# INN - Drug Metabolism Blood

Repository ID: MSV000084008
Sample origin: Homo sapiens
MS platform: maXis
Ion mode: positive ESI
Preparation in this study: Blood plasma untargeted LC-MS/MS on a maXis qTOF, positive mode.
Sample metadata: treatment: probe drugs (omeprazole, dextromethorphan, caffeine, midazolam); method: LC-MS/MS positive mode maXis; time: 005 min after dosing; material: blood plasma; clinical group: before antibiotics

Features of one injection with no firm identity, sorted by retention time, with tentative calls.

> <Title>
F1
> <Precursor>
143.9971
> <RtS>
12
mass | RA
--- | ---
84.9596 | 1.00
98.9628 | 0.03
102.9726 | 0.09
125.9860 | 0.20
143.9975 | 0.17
Likely inorganic or metal-containing ion.

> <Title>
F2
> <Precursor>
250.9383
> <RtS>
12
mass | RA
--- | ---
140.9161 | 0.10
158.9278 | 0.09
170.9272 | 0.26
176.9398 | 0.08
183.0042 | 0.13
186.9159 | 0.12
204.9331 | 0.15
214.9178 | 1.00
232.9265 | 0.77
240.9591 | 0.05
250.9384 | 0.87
Likely inorganic or metal-containing ion.

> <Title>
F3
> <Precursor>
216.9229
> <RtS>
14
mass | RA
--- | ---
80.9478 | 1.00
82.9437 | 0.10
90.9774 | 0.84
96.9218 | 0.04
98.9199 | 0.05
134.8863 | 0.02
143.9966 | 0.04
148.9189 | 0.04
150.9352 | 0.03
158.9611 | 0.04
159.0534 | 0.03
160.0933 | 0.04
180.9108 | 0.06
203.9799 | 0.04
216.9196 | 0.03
Likely salt cluster ion: C2O2ClF3Na3+.

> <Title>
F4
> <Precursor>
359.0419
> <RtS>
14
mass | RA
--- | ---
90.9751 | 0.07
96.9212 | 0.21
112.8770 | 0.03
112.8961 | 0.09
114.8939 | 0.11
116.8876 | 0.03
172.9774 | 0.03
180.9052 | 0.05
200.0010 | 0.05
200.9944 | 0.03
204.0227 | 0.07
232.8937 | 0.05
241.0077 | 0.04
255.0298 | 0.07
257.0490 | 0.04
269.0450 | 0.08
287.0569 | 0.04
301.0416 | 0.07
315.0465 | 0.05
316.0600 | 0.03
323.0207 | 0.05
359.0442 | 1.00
Losses from the precursor: 2 H2O to 323.0207. Formula: undetermined. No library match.

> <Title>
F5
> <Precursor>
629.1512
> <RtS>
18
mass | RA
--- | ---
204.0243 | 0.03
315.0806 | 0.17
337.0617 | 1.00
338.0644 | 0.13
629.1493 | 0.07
Ranked ion formulas (unconfirmed): C30H29O15+ 0.34. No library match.

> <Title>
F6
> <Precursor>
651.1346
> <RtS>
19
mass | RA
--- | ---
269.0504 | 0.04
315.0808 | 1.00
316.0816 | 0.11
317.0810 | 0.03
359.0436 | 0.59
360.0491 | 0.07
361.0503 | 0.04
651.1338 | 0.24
Ranked ion formulas (unconfirmed): C32H27O15+ 0.33. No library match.

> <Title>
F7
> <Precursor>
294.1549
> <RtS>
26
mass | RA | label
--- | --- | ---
114.0557 | 0.02 | 
132.0656 | 0.25 | C5H10NO3+
160.0609 | 1.00 | C6H10NO4+
161.0636 | 0.07 | 
247.0941 | 0.04 | 
276.1453 | 0.02 | 
Ion C12H24NO7+, likely [M+H]+ of C12H23NO7; structure open. Class: Carboxylic acids and derivatives.

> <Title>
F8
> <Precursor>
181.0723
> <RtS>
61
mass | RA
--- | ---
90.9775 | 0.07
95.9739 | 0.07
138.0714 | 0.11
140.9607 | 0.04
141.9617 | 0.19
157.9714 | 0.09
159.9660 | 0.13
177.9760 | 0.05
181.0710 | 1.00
Ion formula C7H9N4O2+; adduct and structure open. This scan alone may not settle the call.

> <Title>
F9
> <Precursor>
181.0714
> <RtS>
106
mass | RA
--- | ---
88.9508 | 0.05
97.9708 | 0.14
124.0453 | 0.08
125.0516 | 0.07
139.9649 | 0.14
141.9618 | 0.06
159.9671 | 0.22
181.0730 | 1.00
Ion formula C7H9N4O2+; adduct and structure open. This scan alone may not settle the call.

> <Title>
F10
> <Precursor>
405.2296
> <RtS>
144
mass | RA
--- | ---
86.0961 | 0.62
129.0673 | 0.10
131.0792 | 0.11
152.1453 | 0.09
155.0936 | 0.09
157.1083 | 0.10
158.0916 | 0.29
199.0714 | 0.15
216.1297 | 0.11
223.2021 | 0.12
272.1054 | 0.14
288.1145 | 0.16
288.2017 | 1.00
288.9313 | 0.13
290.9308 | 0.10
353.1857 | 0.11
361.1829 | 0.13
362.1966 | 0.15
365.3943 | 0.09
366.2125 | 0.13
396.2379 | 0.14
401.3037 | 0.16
Fragments with one fitting formula: 152.1453 C10H18N+, 86.0961 C5H12N+. Possible markers: 86.0961 (leucine or isoleucine immonium). Formula: undetermined. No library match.

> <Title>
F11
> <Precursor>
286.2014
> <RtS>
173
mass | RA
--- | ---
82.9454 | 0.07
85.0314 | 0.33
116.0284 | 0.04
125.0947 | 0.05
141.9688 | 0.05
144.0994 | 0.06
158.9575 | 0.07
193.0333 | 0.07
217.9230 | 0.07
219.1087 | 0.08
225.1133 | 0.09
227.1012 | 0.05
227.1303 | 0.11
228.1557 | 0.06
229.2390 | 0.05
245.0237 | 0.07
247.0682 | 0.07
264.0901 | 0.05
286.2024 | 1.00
Tentative composition C15H28NO4+.

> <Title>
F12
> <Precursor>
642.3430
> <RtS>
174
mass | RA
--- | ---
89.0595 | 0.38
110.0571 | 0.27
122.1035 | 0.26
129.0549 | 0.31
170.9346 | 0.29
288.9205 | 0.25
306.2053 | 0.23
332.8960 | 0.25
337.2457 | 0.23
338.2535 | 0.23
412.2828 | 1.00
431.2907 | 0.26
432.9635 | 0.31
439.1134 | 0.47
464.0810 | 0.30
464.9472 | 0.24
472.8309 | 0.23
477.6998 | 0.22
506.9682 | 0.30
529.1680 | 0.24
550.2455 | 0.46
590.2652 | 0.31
Fragments with one fitting formula: 89.0595 C4H9O2+. Possible markers: 89.0595 (polyethylene glycol unit). Formula: undetermined. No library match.

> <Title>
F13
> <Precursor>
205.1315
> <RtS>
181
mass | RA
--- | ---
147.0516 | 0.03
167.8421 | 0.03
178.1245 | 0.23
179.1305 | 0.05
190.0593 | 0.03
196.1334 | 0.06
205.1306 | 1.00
Ion formula C10H18N2NaO+; adduct and structure open. This scan alone may not settle the call.

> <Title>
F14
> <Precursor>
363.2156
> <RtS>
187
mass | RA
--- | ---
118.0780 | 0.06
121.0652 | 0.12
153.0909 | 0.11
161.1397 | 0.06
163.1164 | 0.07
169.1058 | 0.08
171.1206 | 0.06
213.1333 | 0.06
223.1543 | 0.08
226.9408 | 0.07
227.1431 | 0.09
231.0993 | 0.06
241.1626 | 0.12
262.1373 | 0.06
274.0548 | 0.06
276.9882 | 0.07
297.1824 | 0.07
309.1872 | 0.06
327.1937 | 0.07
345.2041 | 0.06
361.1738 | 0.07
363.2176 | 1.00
Tentative composition C21H31O5+.

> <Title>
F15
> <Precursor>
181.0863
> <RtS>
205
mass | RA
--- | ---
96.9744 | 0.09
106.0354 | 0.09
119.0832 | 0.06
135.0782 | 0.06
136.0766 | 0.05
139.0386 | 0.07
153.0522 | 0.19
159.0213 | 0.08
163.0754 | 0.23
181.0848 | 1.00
Ion C10H13O3+, likely [M+H]+ of C10H12O3; structure open.

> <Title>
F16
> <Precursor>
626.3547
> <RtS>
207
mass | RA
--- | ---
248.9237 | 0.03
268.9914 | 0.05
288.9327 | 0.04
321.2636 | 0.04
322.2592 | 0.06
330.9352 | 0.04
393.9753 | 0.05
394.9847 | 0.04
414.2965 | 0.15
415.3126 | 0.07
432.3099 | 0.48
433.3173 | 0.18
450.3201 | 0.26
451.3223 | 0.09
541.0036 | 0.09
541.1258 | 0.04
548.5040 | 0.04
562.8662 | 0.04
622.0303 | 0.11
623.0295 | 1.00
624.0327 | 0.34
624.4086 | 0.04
Ion C32H52NO11+, likely [M+H]+ of C32H51NO11; structure open. Some main peaks are unassigned, so the spectrum may be mixed.

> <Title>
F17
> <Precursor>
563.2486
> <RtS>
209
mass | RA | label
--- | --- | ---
202.1174 | 0.08 | 
203.1060 | 0.06 | 
205.0868 | 0.06 | C12H13O3+
214.9687 | 0.08 | C3H3O11+
217.0401 | 0.08 | 
253.1968 | 0.09 | C19H25+
332.0967 | 0.05 | 
369.2062 | 0.05 | 
370.1968 | 0.11 | 
387.2151 | 1.00 | C21H32NaO5+
388.2149 | 0.16 | 
389.0916 | 0.10 | 
417.1438 | 0.10 | C18H25O11+
432.0054 | 0.08 | 
441.7887 | 0.07 | 
463.9214 | 0.07 | 
494.0183 | 0.06 | 
519.0925 | 0.05 | 
521.0124 | 0.07 | 
527.1403 | 0.08 | 
527.1819 | 0.08 | 
563.2422 | 0.48 | C27H40NaO11+ (precursor)
Ion formula C27H40NaO11+; adduct and structure open. This scan alone may not settle the call.

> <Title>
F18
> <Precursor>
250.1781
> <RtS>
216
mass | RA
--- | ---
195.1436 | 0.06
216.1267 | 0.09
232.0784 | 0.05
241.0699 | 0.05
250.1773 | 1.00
Tentative composition C15H24NO2+. This scan alone may not settle the call.

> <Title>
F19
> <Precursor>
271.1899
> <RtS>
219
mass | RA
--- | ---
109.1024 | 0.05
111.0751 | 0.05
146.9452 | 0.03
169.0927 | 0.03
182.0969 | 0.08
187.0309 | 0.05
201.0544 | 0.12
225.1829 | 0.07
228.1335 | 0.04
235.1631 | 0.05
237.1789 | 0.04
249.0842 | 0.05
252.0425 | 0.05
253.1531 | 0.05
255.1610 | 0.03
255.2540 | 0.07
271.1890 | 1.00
Losses from the precursor: CH2O2 to 225.1829. Fragments with one fitting formula: 109.1024 C8H13+. Formula: undetermined. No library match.

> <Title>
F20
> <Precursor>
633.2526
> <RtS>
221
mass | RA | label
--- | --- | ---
189.0998 | 0.07 | 
199.1157 | 0.06 | 
227.1215 | 0.06 | C7H19N2O6+
251.0954 | 0.08 | C14H11N4O+
254.0981 | 0.13 | 
271.1074 | 0.07 | C15H15N2O3+
283.1226 | 0.10 | 
285.1169 | 0.07 | 
299.1414 | 0.38 | 
301.1148 | 0.13 | 
319.1557 | 0.06 | 
325.1130 | 0.07 | C13H17N4O6+
326.1570 | 0.07 | 
327.1346 | 0.13 | 
354.1566 | 0.08 | 
363.2862 | 0.07 | 
411.1519 | 0.16 | 
427.1577 | 0.11 | 
429.1601 | 0.16 | 
550.9885 | 0.06 | 
601.3619 | 0.07 | 
633.2543 | 1.00 | C33H37N4O9+ (precursor)
Tentative composition C33H37N4O9+. This spectrum alone may not be enough to confirm it.

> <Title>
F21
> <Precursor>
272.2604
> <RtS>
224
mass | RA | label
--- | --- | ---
117.0834 | 0.10 | 
162.9123 | 0.05 | 
201.0532 | 0.10 | 
235.1499 | 0.08 | 
236.1706 | 0.06 | 
254.2461 | 0.90 | C16H32NO+ (H2O lost)
255.2194 | 0.07 | 
255.2546 | 0.33 | 
256.2575 | 0.08 | 
272.2584 | 1.00 | C16H34NO2+ (precursor)
Ion formula C16H34NO2+; adduct and structure open. This scan alone may not settle the call.
Ranked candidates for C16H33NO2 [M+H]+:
  3-dehydrohexadecasphinganine, CCCCCCCCCCCCCC(=O)C(N)CO (0.13)
  something else (0.87)

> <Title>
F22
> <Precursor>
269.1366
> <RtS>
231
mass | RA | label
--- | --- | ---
79.0539 | 0.04 | C6H7+
104.0197 | 0.03 | 
121.8897 | 0.06 | 
125.9701 | 0.04 | 
174.8998 | 0.04 | 
189.1612 | 0.08 | 
203.8948 | 0.04 | 
205.1293 | 0.03 | 
209.1191 | 1.00 | C12H17O3+ (C2H4O2 lost)
210.1220 | 0.16 | 
233.1923 | 0.04 | 
239.9622 | 0.03 | 
251.1327 | 0.12 | 
252.1350 | 0.08 | 
Tentative composition C14H21O5+. This ion alone may not settle the call.
